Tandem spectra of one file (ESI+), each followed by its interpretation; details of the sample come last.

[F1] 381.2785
366.332 26;
365.318 100;
320.222 31;
281.225 43 "C21H29+ (C5H8O2 lost)";
257.216 21;
255.210 30 "C19H27+ (C7H10O2 lost)";
253.193 39 "C19H25+ (C7H12O2 lost)";
227.180 40 "C17H23+ (C9H14O2 lost)";
215.180 31 "C16H23+ (C10H14O2 lost)";
213.165 48 "C16H21+ (C10H16O2 lost)";
201.164 60 "C15H21+ (C11H16O2 lost)";
199.146 48 "C15H19+ (C11H18O2 lost)";
187.146 26 "C14H19+ (C12H18O2 lost)";
185.132 26 "C14H17+ (C12H20O2 lost)";
184.076 20;
173.133 51 "C13H17+";
161.135 42;
159.118 54;
157.105 33;
147.116 52 "C11H15+";
145.102 68 "C11H13+";
133.100 45 "C10H13+";
131.084 20 "C10H11+";
119.086 26 "C9H11+";
109.103 24;
107.085 24 "C8H11+";
105.071 22 "C8H9+";
95.086 23 "C7H11+"
Best ion formula, uncertain: C26H37O2+. Another ion of the same compound would help confirm this. Retention 5.4 min.

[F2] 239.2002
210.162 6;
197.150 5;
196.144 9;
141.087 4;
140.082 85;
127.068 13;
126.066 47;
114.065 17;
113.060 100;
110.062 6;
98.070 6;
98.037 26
Tentative formulas, best first: C15H27O2+, score 0.64. Retention 5.9 min.

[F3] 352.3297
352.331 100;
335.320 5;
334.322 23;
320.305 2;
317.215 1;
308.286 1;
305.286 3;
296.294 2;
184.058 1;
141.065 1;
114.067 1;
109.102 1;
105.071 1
Neutral losses: H2O to 334.322. Tentative formulas, best first: C21H42N3O+, score 0.80. The first would be C21H41N3O as [M+H]+. Under C21H42N3O+: fragments: 334.322 C21H40N3+, 320.305 C20H38N3+, 296.294 C19H38NO+, 114.067 C4H8N3O+, 109.102 C8H13+, 105.071 C8H9+. Retention 5.9 min.

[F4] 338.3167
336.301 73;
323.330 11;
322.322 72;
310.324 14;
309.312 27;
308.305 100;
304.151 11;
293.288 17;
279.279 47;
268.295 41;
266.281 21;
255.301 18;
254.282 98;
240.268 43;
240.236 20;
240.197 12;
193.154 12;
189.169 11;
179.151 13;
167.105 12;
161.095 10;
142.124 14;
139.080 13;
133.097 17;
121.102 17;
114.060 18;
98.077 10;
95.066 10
Neutral losses: CO to 310.324, CH2O to 308.305. Low-mass fragments fit 121.102 C9H13+. Tentative formulas, best first: C20H40N3O+, score 0.18. Retention 6.1 min.

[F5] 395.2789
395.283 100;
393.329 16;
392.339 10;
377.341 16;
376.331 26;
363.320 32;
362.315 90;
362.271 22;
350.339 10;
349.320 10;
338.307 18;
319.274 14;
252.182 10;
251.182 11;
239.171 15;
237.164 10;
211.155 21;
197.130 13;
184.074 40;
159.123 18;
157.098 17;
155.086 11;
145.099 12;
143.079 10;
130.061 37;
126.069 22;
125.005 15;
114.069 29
Low-mass fragments fit 155.086 C12H11+. Retention 6.3 min.

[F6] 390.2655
388.332 4;
362.355 4;
320.302 5;
266.257 4;
265.241 6;
184.075 8;
152.079 4;
149.128 4;
139.076 6 "C8H11O2+";
135.128 5;
128.019 8;
127.027 7;
126.023 100 "C2H8NO3S+";
123.113 5;
109.103 5;
108.012 9 "C2H6NO2S+";
107.089 6;
95.087 9
Probably FA 18:1 amide of taurine, C20H39NO4S, as [M+H]+. Retention 6.7 min.

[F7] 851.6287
851.624 29 "precursor";
792.551 11 "C45H79NO8P+ (C3H9N lost)";
671.568 5;
670.575 8 "C43H76NO4+ (C5H12NO4P lost)";
669.562 49;
669.423 7 "C35H62N2O8P+ (C13H26 lost)";
668.556 100;
668.487 17;
668.425 6 "C36H63NO8P+ (C12H25N lost)";
185.076 6;
184.074 72
Tentatively the lipid PC 40:6 (C48H84NO8P, [M+NH4]+). Retention 7.5 min.

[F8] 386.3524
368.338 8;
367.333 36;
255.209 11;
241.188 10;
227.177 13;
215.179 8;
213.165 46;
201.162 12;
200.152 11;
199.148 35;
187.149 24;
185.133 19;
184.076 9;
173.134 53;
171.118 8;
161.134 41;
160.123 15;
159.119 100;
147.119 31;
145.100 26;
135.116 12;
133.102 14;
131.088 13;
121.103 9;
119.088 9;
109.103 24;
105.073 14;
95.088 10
Low-mass fragments fit 109.103 C8H13+. Retention 7.8 min.

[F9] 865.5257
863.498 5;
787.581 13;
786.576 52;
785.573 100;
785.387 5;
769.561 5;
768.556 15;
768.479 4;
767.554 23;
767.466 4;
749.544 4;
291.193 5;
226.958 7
Neutral losses: SO3 to 785.573, H3PO4 to 767.554. Retention 9.0 min.

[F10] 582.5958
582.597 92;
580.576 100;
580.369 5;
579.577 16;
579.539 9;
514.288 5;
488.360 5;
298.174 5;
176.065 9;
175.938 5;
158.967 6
Tentative formulas, best first: C41H76N+, score 0.32. Retention 9.5 min.

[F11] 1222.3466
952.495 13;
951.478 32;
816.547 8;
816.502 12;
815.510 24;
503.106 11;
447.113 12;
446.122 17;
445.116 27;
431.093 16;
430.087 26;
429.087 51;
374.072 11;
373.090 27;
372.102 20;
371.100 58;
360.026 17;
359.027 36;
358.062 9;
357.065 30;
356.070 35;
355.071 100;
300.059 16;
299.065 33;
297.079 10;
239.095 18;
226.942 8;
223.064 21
Reads as siloxane background ion. Retention 10.0 min.

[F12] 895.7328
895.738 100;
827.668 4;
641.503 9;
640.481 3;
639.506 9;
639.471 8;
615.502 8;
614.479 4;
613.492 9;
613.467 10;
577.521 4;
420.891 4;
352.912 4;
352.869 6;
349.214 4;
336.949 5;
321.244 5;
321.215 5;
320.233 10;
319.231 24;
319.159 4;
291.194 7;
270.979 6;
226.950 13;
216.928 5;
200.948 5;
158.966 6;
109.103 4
Neutral losses: C5H8 to 827.668. Low-mass fragments fit 109.103 C8H13+. Retention 11.6 min.

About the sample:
Source given for the study: animalia
MS platform: maXis
Preparation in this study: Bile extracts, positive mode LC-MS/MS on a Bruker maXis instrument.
Method: positive mode LC-MS/MS, maXis
Material: bile
Project: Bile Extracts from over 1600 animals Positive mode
